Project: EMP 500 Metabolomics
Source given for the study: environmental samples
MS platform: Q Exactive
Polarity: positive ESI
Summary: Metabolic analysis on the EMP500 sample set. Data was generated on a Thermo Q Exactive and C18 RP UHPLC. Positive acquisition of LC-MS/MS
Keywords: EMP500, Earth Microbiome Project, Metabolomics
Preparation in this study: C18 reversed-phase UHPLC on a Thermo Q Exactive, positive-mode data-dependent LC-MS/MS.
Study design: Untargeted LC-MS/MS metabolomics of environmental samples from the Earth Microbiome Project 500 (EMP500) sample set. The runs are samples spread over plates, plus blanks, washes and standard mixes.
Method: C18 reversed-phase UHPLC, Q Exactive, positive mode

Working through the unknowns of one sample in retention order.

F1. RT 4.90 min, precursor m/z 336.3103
57.071	27
80.948	22
81.070	31
89.060	805
95.086	38
107.070	49	C4H11O3+
109.101	26
123.117	24
133.086	131
151.096	999	C6H15O4+ loss of C12H27N
152.101	27
Annotation: [M+NH4]+ of C18H38O4; probably Triethylene Glycol Monododecyl Ether, CCCCCCCCCCCCOCCOCCOCCO or a near isomer. Likely class: Organooxygen compounds.
Chance of each structure for C18H38O4 [M+NH4]+: Triethylene Glycol Monododecyl Ether, CCCCCCCCCCCCOCCOCCOCCO, p=78%; 2-[2-(2-dodecan-2-yloxyethoxy)ethoxy]ethanol, CCCCCCCCCCC(C)OCCOCCOCCO, p=5%; 2-[2-(2-dodecan-3-yloxyethoxy)ethoxy]ethanol, CCCCCCCCCC(CC)OCCOCCOCCO, p=4%; not listed, p=13%

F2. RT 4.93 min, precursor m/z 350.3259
57.070	899	C4H9+
59.050	226	C3H7O+
71.086	892	C5H11+
85.101	579	C6H13+
87.044	807	C4H7O2+
89.060	971
103.039	795	C4H7O3+
103.075	999	C5H11O2+
107.070	393	C4H11O3+
119.070	457	C5H11O3+
133.086	200
147.065	261
151.097	964	C6H15O4+ loss of C13H29N
165.076	237
Annotation: C19H44NO4+; most likely C19H40O4 as [M+NH4]+. No structure assigned. Likely class: Organooxygen compounds.
Chance of each structure for C19H40O4 [M+NH4]+: 2-[2-(2-tridecoxyethoxy)ethoxy]ethanol, CCCCCCCCCCCCCOCCOCCOCCO, p=43%; 2-[2-[2-(2-pentyloctoxy)ethoxy]ethoxy]ethanol, CCCCCCC(CCCCC)COCCOCCOCCO, p=4%; 3-[2-(2-dodecoxyethoxy)ethoxy]propan-1-ol, CCCCCCCCCCCCOCCOCCOCCCO, p=3%; not listed, p=50%

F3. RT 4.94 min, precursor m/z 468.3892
57.070	253	C4H9+
69.070	32
71.086	231	C5H11+
73.065	33
80.948	121
85.101	196	C6H13+
89.060	999
95.086	26
133.086	453
177.112	171
257.247	62	C16H33O2+
283.175	130	C12H27O7+ loss of C12H27N
447.347	36
451.363	86	C24H51O7+ loss of NH3
Annotation: Tentatively Hexaethylene glycol monododecyl ether, CCCCCCCCCCCCOCCOCCOCCOCCOCCOCCO or a related isomer (C24H50O7, [M+NH4]+). Likely class: Organooxygen compounds.
Chance of each structure for C24H50O7 [M+NH4]+: Hexaethylene glycol monododecyl ether, CCCCCCCCCCCCOCCOCCOCCOCCOCCOCCO, p=56%; not listed, p=44%
